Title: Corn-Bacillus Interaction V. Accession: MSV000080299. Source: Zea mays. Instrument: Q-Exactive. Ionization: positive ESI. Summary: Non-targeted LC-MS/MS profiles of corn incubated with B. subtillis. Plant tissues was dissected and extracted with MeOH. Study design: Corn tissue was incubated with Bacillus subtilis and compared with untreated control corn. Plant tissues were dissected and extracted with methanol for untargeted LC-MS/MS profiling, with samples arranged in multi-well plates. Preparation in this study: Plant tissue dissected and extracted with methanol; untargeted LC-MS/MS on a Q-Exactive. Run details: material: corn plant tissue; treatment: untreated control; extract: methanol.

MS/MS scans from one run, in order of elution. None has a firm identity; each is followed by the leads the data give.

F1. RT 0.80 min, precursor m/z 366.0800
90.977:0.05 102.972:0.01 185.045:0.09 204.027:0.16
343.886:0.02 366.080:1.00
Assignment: Best ion formula, uncertain: C14H17NNaO9+.
Annotated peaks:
  366.080 = C14H17NNaO9+ (precursor)
  204.027 = C8H7NNaO4+
  185.045 = C8H9O5+
Possible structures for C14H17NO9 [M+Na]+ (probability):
  DIBOA + O-Hex, O=C1C(OC2OC(CO)C(O)C(O)C2O)Oc2ccccc2N1O, p=16%
  none of these, p=84%

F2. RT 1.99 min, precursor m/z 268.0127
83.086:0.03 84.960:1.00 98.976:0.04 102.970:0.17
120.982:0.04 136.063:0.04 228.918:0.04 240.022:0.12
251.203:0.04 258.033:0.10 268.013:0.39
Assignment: Reads as inorganic or metal-containing ion. This scan alone may not settle the call.

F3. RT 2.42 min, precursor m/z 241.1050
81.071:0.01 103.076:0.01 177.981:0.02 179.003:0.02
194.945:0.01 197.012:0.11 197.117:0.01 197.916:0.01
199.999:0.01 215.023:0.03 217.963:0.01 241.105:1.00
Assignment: Best ion formula, uncertain: C10H18NaO5+. Another ion of the same compound would help confirm this.

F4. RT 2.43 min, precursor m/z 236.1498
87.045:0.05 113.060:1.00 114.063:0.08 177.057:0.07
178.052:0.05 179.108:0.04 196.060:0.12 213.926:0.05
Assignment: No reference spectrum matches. Ranked ion formulas (unconfirmed): C10H22NO5+ (32% of fragment height). Low-mass fragments fit 87.045 C4H7O2+.

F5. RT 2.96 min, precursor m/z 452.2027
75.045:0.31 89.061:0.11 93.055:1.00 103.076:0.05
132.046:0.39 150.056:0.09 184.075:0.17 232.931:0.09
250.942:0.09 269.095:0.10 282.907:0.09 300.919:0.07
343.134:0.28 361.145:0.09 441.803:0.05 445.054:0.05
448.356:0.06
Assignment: Ion C21H30N3O8+, likely [M+NH4]+ of C21H26N2O8; structure open.
Annotated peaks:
  150.056 = C8H8NO2+
  103.076 = C5H11O2+
  93.055 = C3H9O3+
  89.061 = C4H9O2+
  75.045 = C3H7O2+
Possible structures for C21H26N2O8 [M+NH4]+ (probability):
  O=C(Nc1ccc(Cc2ccc(NC(=O)OCC(O)CO)cc2)cc1)OCC(O)CO (in silico), p=19%
  none of these, p=81%

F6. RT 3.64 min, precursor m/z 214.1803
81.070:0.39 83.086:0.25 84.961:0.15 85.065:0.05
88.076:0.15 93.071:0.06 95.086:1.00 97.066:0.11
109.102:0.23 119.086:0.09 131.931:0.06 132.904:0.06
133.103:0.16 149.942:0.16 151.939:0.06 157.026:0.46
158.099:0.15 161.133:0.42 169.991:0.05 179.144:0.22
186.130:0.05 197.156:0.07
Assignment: Ion C12H24NO2+, likely [M+NH4]+ of C12H20O2; structure open.
Annotated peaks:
  179.144 = C12H19O+ (H2O + NH3 lost)
  161.133 = C12H17+ (2 H2O + NH3 lost)
  119.086 = C9H11+ (C3H13NO2 lost)
  109.102 = C8H13+
  97.066 = C6H9O+
  95.086 = C7H11+
  93.071 = C7H9+
  85.065 = C5H9O+
  83.086 = C6H11+
  81.070 = C6H9+

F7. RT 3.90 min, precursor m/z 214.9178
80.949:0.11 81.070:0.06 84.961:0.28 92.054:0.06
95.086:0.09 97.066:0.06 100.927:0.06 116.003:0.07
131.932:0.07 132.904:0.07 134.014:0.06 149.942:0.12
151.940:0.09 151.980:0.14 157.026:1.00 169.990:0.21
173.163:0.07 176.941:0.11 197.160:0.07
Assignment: Reads as inorganic or metal-containing ion.

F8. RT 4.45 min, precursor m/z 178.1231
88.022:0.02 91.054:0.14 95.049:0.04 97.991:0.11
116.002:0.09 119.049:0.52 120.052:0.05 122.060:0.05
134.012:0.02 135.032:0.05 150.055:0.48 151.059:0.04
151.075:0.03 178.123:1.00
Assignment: Ion formula C11H16NO+; adduct and structure open.

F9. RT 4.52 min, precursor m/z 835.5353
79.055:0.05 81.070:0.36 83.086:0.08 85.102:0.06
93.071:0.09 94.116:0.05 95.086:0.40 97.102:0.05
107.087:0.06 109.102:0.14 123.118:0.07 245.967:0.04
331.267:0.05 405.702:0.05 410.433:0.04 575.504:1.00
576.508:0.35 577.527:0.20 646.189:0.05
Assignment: Ion C43H80O13P+, likely [M+H]+ of C43H79O13P; structure open. Class: Glycerophospholipids. This scan alone may not settle the call.
Annotated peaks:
  575.504 = C37H67O4+
  109.102 = C8H13+
  97.102 = C7H13+
  95.086 = C7H11+
  93.071 = C7H9+
  85.102 = C6H13+
  83.086 = C6H11+
  81.070 = C6H9+
  79.055 = C6H7+

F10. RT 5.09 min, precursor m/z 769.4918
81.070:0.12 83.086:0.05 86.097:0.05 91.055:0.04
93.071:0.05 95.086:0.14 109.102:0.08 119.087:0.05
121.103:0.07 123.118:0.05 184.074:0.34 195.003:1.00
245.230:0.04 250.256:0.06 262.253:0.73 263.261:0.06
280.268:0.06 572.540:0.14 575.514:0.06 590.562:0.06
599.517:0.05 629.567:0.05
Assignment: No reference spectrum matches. No confident formula. Low-mass fragments fit 109.102 C8H13+, 95.086 C7H11+, 86.097 C5H12N+, 81.070 C6H9+.

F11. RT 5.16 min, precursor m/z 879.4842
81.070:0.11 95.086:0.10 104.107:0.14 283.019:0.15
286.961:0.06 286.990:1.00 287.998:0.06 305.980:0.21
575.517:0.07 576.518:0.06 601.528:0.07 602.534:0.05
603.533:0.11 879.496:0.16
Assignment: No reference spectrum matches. No confident formula. Low-mass fragments fit 104.107 C5H14NO+, 95.086 C7H11+, 81.070 C6H9+.

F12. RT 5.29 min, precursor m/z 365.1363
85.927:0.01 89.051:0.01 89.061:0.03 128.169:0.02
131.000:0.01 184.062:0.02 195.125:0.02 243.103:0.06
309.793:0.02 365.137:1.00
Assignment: Ion formula C20H22NaO5+; adduct and structure open. Another ion of the same compound would help confirm this.

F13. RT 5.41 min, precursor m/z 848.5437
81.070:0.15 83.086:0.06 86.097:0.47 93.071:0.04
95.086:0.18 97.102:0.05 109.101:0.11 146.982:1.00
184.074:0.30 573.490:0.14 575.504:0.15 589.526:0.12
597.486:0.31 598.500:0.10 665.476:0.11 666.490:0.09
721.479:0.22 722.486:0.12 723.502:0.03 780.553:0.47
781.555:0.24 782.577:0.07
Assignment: Best ion formula, uncertain: C45H80NNaO10P+. Another ion of the same compound would help confirm this.
Annotated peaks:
  573.490 = C37H65O4+
  146.982 = C2H5NaO4P+
  109.101 = C8H13+
  97.102 = C7H13+
  95.086 = C7H11+
  86.097 = C5H12N+
  83.086 = C6H11+
  81.070 = C6H9+

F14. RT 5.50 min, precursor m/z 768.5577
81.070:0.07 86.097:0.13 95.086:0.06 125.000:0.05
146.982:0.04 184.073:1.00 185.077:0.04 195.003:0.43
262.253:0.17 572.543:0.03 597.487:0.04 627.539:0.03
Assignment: Best ion formula, uncertain: C43H79NO8P+.
Annotated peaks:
  262.253 = C18H32N+
  184.073 = C5H15NO4P+
  125.000 = C2H6O4P+
  95.086 = C7H11+
  86.097 = C5H12N+
  81.070 = C6H9+

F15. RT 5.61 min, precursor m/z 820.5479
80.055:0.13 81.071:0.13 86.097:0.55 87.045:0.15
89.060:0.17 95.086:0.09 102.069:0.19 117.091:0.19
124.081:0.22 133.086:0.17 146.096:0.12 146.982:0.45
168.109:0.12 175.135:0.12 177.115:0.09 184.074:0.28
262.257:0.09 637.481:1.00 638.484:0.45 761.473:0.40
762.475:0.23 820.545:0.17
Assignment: Best ion formula, uncertain: C44H80NNaO9P+.
Annotated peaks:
  820.545 = C44H80NNaO9P+ (precursor)
  761.473 = C41H71NaO9P+ (C3H9N lost)
  175.135 = C12H17N+•
  146.982 = C2H5NaO4P+
  146.096 = C10H12N+
  117.091 = C6H13O2+
  95.086 = C7H11+
  87.045 = C4H7O2+
  86.097 = C5H12N+
  81.071 = C6H9+
